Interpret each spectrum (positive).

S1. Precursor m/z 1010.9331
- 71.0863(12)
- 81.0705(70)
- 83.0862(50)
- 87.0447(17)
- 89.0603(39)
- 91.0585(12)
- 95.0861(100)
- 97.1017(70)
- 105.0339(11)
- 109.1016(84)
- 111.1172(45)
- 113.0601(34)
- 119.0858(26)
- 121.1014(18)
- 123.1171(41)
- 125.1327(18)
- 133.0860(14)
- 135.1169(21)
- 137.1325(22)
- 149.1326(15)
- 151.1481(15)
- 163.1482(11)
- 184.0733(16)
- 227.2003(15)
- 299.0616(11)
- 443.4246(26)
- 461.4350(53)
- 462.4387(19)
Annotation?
Low-mass fragments fit 125.1327 C9H17+, 111.1172 C8H15+, 97.1017 C7H13+, 89.0603 C4H9O2+, 87.0447 C4H7O2+, 83.0862 C6H11+, 81.0705 C6H9+, 71.0863 C5H11+. Possible markers: 89.0603 (polyethylene glycol unit). Retention 3073 s.

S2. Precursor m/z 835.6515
- 59.0500(18) <C3H7O+>
- 69.0706(2)
- 71.0863(3)
- 81.0705(3)
- 83.0862(2)
- 87.0446(4) <C4H7O2+>
- 89.0603(5)
- 95.0861(3)
- 109.1016(2)
- 113.0600(3)
- 115.0757(2)
- 117.0913(4)
- 149.0234(5)
- 227.2005(5) <C14H27O2+>
- 255.2317(100) <C16H31O2+>
- 256.2350(17)
- 283.2628(3)
Annotation?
Tentative composition C46H91O12+. Another ion of the same compound would help confirm this. (p = 0.65). Retention 3077 s.

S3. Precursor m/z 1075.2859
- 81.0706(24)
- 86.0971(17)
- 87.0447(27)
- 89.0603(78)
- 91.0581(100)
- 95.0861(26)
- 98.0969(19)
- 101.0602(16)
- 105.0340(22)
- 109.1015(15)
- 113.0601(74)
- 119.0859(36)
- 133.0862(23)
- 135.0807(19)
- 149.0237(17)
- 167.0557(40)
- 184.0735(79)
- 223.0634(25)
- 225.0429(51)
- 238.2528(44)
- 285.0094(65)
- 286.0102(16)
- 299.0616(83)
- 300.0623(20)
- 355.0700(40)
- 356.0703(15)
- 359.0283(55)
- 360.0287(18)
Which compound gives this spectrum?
Low-mass fragments fit 98.0969 C6H12N+, 89.0603 C4H9O2+, 87.0447 C4H7O2+, 86.0971 C5H12N+, 81.0706 C6H9+. Possible markers: 89.0603 (polyethylene glycol unit). Retention 3081 s.

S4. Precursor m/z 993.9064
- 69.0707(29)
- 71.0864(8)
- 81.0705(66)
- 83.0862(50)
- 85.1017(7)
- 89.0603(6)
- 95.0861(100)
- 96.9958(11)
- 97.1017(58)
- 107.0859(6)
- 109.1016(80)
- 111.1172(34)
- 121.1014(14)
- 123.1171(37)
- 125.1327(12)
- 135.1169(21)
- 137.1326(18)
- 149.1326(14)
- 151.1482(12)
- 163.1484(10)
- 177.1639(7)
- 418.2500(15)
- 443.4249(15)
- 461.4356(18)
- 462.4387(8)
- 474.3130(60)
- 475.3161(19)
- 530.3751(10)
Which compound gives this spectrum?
Low-mass fragments fit 125.1327 C9H17+, 111.1172 C8H15+, 97.1017 C7H13+, 89.0603 C4H9O2+, 85.1017 C6H13+, 83.0862 C6H11+, 81.0705 C6H9+, 71.0864 C5H11+, 69.0707 C5H9+. Retention 3081 s.

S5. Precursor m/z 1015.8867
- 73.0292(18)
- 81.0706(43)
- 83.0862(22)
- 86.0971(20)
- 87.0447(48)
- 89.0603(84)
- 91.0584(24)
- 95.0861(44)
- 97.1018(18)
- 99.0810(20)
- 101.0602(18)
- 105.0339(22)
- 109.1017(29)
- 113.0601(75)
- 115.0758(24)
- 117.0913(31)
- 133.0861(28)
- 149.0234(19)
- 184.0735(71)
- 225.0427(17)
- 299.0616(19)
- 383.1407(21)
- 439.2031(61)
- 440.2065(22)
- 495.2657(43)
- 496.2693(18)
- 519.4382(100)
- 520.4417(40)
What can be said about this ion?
Low-mass fragments fit 97.1018 C7H13+, 89.0603 C4H9O2+, 87.0447 C4H7O2+, 86.0971 C5H12N+, 83.0862 C6H11+, 81.0706 C6H9+, 73.0292 C3H5O2+. Possible markers: 89.0603 (polyethylene glycol unit). Retention 3084 s.

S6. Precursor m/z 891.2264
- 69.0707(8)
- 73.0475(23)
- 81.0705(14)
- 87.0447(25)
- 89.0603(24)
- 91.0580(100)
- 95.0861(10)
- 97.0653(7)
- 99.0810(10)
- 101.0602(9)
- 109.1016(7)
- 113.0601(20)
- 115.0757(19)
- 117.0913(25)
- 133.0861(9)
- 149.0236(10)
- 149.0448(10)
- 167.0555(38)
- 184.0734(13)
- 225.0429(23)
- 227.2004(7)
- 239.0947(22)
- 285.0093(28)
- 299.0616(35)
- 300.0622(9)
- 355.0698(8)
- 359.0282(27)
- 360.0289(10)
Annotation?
Low-mass fragments fit 89.0603 C4H9O2+, 87.0447 C4H7O2+, 81.0705 C6H9+, 69.0707 C5H9+. Possible markers: 89.0603 (polyethylene glycol unit). Retention 3084 s.

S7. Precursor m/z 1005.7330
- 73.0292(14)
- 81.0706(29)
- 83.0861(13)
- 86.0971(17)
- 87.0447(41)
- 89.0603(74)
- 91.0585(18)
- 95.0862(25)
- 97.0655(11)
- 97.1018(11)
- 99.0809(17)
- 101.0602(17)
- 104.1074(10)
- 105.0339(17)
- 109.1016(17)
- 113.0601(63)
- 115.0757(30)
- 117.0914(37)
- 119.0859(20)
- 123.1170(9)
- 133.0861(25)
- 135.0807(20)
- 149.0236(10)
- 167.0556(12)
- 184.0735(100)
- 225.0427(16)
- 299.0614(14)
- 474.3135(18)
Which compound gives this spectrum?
Low-mass fragments fit 104.1074 C5H14NO+, 97.1018 C7H13+, 89.0603 C4H9O2+, 87.0447 C4H7O2+, 86.0971 C5H12N+, 83.0861 C6H11+, 81.0706 C6H9+, 73.0292 C3H5O2+. Possible markers: 89.0603 (polyethylene glycol unit). Retention 3085 s.

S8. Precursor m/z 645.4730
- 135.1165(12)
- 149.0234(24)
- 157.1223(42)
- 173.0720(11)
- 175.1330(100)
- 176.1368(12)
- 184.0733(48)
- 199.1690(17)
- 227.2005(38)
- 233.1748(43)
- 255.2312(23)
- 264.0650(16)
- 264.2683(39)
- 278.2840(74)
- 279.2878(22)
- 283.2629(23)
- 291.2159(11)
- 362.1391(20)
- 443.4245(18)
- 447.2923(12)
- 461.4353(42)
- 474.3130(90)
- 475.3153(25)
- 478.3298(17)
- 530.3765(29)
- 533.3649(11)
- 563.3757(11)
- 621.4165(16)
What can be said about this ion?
Unknown. Retention 3086 s.

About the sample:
Species: Theonella swinhoei
Acquired on: Q Exactive
Study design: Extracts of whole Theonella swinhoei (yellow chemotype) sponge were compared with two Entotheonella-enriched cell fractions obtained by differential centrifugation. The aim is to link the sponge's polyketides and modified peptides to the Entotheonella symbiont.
Sample metadata: strain: yellow chemotype
Study: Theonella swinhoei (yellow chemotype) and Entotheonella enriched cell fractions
